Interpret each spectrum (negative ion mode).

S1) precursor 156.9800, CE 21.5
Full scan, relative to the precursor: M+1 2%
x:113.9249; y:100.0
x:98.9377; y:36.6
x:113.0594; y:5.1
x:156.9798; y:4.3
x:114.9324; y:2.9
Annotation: Reads as inorganic or metal-containing ion. Retention 1.7 min.

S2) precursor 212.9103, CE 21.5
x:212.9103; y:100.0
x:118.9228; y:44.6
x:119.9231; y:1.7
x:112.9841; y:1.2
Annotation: Reads as inorganic or metal-containing ion. Retention 1.7 min.

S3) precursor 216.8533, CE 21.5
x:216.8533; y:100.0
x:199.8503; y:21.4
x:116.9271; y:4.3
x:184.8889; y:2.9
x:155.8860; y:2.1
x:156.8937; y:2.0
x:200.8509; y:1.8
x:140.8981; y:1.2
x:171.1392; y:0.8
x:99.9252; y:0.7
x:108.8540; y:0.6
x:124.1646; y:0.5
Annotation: Reads as inorganic or metal-containing ion. Retention 1.7 min.

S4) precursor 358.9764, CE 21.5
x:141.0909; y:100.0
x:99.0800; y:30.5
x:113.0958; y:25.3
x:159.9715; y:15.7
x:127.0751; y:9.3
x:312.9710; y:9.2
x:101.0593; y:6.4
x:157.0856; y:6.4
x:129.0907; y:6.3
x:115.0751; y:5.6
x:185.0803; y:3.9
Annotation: Best ion formula, uncertain: C14H10Cl3N2O3-. Some main peaks are unassigned, so the spectrum may be mixed. The spectrum may be mixed. Retention 1.7 min.

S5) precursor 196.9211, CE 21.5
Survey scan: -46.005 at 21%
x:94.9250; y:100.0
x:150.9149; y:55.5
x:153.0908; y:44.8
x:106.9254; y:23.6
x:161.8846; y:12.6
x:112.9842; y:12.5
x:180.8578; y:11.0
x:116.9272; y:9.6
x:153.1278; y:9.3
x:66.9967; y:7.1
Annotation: Reads as inorganic or metal-containing ion. Retention 1.7 min.

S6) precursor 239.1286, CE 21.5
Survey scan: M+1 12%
x:195.1383; y:100.0; label:C12H19O2- loss of CO2
x:239.1290; y:30.2; label:C13H19O4- precursor
x:154.0624; y:16.7
x:195.1744; y:8.5
x:223.0282; y:4.6
x:182.0578; y:4.1
x:101.0593; y:4.0
x:182.0939; y:2.1
x:112.9842; y:2.0
Annotation: Likely formula C13H20O4 ([M-H]-, ion C13H19O4-). A better scan would help confirm this. Retention 1.7 min.

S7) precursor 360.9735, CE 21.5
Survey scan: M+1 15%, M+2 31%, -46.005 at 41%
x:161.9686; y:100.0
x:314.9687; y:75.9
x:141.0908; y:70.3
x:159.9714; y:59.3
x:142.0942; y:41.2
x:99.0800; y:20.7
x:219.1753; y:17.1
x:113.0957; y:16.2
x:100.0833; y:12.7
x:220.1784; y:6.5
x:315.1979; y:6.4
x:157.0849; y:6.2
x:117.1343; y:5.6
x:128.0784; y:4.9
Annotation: Composition C14H10Cl3N2O3-; not identified further. The selected precursor is its M+2 isotope peak. Retention 1.7 min.

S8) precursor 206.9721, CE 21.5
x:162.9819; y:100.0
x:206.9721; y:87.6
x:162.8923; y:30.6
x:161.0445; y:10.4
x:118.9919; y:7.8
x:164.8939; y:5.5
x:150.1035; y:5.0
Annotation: Reads as inorganic or metal-containing ion. Retention 1.7 min.

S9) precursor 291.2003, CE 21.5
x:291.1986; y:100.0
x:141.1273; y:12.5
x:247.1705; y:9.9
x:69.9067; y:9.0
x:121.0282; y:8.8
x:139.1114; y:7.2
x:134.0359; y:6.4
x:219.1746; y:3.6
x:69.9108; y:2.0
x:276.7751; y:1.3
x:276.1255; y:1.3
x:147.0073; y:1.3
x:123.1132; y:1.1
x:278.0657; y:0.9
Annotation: Best ion formula, uncertain: C15H31O3S-. The spectrum may be mixed. Retention 1.7 min.

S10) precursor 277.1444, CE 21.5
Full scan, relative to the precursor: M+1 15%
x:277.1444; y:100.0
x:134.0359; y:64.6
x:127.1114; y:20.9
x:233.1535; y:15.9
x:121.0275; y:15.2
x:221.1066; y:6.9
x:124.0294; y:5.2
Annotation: Best ion formula, uncertain: C16H21O4-. A better scan would help confirm this. Retention 1.7 min.

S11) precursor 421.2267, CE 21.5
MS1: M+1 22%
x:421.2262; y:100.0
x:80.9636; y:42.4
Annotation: Tentatively Docusate, CCCCC(CC)COC(=O)CC(C(=O)OCC(CC)CCCC)S(=O)(=O)O (C20H38O7S, [M-H]-). Retention 1.7 min.

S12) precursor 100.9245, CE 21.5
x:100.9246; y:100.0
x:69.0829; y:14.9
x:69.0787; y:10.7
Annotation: Reads as inorganic or metal-containing ion. A better scan would help confirm this. The spectrum may be mixed. Retention 1.7 min.

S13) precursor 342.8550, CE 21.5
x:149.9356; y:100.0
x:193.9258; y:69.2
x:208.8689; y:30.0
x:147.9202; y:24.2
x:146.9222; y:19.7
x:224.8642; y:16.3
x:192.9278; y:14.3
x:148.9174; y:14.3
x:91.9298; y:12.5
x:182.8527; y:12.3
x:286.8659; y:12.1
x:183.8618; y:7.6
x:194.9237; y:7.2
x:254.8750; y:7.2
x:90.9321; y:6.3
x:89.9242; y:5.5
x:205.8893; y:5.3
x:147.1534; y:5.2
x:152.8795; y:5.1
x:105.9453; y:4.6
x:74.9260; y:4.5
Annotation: Reads as inorganic or metal-containing ion. Retention 1.7 min.

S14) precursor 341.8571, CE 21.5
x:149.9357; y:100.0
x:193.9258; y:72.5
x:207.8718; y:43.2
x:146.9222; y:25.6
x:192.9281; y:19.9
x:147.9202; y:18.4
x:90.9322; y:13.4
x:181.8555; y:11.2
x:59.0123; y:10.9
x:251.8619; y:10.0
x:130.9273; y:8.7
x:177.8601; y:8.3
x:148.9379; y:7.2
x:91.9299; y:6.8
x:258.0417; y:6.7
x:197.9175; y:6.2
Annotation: Reads as inorganic or metal-containing ion. Retention 1.7 min.

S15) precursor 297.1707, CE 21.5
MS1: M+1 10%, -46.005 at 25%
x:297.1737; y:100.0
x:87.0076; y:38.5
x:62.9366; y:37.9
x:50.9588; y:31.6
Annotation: Best ion formula, uncertain: C16H25O5-. A better scan would help confirm this. Retention 1.7 min.

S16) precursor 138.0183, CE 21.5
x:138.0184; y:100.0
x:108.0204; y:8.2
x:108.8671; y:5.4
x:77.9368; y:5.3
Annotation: Reads as inorganic or metal-containing ion. A better scan would help confirm this. Retention 1.7 min.

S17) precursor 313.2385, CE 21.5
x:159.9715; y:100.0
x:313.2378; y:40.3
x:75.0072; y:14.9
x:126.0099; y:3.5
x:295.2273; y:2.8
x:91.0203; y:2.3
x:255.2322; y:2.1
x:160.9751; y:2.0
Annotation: Likely formula C18H34O4 ([M-H]-, ion C18H33O4-). Some main peaks are unassigned, so the spectrum may be mixed. The spectrum may be mixed. Retention 1.8 min.

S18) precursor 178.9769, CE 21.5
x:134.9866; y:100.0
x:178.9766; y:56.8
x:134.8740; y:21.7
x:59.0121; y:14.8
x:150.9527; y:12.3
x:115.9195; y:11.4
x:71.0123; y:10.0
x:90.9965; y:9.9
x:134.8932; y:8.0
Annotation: Reads as inorganic or metal-containing ion. The spectrum may be mixed. Retention 1.8 min.

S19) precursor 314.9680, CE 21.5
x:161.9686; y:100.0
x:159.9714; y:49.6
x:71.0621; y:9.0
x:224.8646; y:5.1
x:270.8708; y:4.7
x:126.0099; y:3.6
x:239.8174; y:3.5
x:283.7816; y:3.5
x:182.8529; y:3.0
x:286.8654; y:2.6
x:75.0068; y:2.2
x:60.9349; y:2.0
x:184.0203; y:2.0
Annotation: Reads as inorganic or metal-containing ion. The spectrum may be mixed. Retention 1.8 min.

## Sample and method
Species: Solanum lycopersicum
Acquired on: Thermo Q Exactive Plus Orbitrap
Treatment: hypoxia (48 h waterlogging)
Material: roots
Method: C30 reversed phase, negative mode
Strain: Moneymaker
Extract: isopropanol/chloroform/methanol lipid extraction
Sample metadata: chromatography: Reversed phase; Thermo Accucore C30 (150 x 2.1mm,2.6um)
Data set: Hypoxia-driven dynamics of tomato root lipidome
